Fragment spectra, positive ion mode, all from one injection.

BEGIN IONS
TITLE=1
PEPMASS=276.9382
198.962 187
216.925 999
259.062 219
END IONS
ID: Likely inorganic or metal-containing ion. RT = 41.2 min

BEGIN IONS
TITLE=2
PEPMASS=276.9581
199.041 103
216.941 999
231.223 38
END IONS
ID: Likely inorganic or metal-containing ion. RT = 31.1 min

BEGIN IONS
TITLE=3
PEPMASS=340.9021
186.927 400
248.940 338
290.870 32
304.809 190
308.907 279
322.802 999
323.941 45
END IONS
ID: Likely inorganic or metal-containing ion. RT = 34.0 min

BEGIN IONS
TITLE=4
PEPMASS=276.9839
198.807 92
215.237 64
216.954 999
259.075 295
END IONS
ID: Likely inorganic or metal-containing ion. RT = 31.7 min

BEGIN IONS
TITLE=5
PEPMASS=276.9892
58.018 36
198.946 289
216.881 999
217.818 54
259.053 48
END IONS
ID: Likely inorganic or metal-containing ion. RT = 39.7 min

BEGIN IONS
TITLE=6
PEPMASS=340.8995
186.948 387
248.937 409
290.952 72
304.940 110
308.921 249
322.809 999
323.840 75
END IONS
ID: Likely inorganic or metal-containing ion. RT = 33.7 min

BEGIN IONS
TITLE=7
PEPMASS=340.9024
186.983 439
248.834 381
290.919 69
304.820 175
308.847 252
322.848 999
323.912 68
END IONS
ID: Likely inorganic or metal-containing ion. RT = 33.8 min

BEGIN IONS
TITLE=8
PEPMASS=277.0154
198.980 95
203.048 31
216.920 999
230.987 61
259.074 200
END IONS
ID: Likely inorganic or metal-containing ion. RT = 41.3 min

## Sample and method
Organism or sample type: Natranaeroarchaeum aerophilus
Instrument: LTQ XL
Study design: Intact polar lipids of halo(alkali)philic archaea from hypersaline lakes were profiled, one run per strain. The design is a survey of lipid composition across species, with no experimental treatment.
Material: archaeal biomass lipid extract
Setting: hypersaline lake isolate
Project: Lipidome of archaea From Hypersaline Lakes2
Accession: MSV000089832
